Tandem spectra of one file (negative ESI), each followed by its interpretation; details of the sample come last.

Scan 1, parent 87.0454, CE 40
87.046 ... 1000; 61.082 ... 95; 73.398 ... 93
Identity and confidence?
Tentative composition C4H7O2-. May be an in-source fragment. The spectrum may be mixed. RT = 3.8 min

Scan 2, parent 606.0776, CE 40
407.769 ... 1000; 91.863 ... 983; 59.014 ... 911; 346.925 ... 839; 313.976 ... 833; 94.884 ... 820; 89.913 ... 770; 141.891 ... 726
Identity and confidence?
Likely inorganic or metal-containing ion. RT = 10.0 min

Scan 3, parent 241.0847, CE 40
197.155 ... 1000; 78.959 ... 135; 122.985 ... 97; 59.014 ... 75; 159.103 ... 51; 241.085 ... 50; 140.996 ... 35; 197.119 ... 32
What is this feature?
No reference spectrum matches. No confident formula. Low-mass fragments fit 159.103 C8H15O3-, 59.014 C2H3O2-. The spectrum may be mixed. RT = 6.2 min

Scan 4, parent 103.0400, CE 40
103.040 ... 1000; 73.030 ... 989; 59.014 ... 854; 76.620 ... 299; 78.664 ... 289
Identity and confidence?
The ion is C4H7O3-. RT = 9.7 min

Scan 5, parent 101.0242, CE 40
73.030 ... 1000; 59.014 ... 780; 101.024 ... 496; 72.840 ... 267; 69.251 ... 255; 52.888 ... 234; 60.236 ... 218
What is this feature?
The ion is C4H5O3-. RT = 10.9 min

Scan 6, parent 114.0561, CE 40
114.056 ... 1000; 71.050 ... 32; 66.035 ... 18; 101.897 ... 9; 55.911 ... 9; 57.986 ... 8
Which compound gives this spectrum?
Assigned ions: 71.050 C4H7O-, 66.035 C4H4N-. Ion C5H8NO2-, likely [M-H]- of C5H9NO2; structure open. RT = 8.9 min

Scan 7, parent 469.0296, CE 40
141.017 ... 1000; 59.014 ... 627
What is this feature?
Probably not a sample metabolite as such: salt cluster ion, C12H18O12Na5-. RT = 9.7 min

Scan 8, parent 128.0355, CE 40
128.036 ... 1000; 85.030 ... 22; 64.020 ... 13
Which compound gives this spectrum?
The ion is C5H6NO3-. This scan alone may not settle the call. RT = 5.9 min

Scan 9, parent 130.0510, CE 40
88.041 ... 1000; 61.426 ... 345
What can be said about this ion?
The ion is C5H8NO3-. This scan alone may not settle the call. The spectrum may be mixed. RT = 18.3 min

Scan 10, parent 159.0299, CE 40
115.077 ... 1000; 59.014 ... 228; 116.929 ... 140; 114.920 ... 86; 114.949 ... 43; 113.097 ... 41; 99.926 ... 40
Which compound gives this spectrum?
The ion is C6H7O5-. Much of the strong signal is not assigned to this ion. The spectrum may be mixed. RT = 3.8 min

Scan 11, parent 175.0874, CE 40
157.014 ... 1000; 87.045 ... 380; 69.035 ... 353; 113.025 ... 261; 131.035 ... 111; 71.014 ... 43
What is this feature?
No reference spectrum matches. No confident formula. Low-mass fragments fit 69.035 C4H5O-. The spectrum may be mixed. RT = 12.7 min

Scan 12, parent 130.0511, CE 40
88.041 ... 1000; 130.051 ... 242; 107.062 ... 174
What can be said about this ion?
The ion is C5H8NO3-. This scan alone may not settle the call. The spectrum may be mixed. RT = 7.9 min

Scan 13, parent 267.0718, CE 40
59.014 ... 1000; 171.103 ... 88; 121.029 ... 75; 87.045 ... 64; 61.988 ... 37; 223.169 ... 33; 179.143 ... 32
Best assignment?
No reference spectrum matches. Tentative formulas, best first: C9H15O9- (57% of fragment height). Low-mass fragments fit 87.045 C4H7O2-, 59.014 C2H3O2-. The spectrum may be mixed. RT = 4.5 min

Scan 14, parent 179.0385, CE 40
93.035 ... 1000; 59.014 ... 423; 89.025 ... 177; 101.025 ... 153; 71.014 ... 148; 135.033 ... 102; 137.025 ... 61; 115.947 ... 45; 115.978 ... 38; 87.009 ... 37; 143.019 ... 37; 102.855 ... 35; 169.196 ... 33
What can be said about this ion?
Main product ions: 101.025 C4H5O3-, 93.035 C6H5O-, 89.025 C3H5O3-, 59.014 C2H3O2-. Tentative composition C6H11O4S-. RT = 4.4 min

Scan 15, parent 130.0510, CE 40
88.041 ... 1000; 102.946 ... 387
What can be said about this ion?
The ion is C5H8NO3-. Likely class: Carboxylic acids and derivatives. This scan alone may not settle the call. The spectrum may be mixed. RT = 4.1 min

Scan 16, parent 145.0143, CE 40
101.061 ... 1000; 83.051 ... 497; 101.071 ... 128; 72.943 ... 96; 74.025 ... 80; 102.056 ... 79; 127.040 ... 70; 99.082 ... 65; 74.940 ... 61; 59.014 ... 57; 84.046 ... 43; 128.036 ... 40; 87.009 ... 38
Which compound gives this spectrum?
The ion is C5H5O5-. Much of the strong signal is not assigned to this ion. The spectrum may be mixed. RT = 7.7 min

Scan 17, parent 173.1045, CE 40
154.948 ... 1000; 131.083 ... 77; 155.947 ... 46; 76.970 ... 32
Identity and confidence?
Ion C6H13N4O2-, likely [M-H]- of C6H14N4O2; structure open. Much of the strong signal is not assigned to this ion. The spectrum may be mixed. RT = 15.7 min

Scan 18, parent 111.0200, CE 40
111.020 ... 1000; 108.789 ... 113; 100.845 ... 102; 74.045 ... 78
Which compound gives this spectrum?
The ion is C4H3N2O2-. This scan alone may not settle the call. RT = 13.2 min

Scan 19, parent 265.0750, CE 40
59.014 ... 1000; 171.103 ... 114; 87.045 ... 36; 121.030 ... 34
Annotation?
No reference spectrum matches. Tentative formulas, best first: C10H17O6S- (62% of fragment height); C12H14N2O3P- (52% of fragment height). Top candidate: [M-H]- of C10H18O6S. Low-mass fragments fit 171.103 C9H15O3-, 59.014 C2H3O2-. RT = 4.8 min

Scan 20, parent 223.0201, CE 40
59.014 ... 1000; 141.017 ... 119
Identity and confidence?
Probably not a sample metabolite as such: salt cluster ion, C6H9O6Na2-. This scan alone may not settle the call. RT = 9.7 min

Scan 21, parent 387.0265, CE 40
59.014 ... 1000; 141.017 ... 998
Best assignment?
Probably not a sample metabolite as such: salt cluster ion, C10H15O10Na4-. RT = 9.7 min

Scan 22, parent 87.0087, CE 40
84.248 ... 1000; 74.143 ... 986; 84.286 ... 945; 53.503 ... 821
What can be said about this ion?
The ion is C3H3O3-. Another ion of the same compound would help confirm this. Much of the strong signal is not assigned to this ion. RT = 11.1 min

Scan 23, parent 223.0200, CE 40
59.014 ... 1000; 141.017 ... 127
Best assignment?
Probably not a sample metabolite as such: salt cluster ion, C6H9O6Na2-. RT = 11.3 min

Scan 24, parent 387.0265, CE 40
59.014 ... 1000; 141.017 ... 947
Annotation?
Probably not a sample metabolite as such: salt cluster ion, C10H15O10Na4-. RT = 11.3 min

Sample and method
Organism: Mus musculus
MS platform: Thermo Q Exactive Plus Orbitrap
Study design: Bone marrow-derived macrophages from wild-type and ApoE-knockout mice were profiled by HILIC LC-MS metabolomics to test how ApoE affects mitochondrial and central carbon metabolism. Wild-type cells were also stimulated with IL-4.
Sample metadata: material: bone marrow-derived macrophages; genotype: ApoE knockout; treatment: untreated; chromatography: HILIC; XBridge Amide (100 x 4.6mm, 3.5um)
Data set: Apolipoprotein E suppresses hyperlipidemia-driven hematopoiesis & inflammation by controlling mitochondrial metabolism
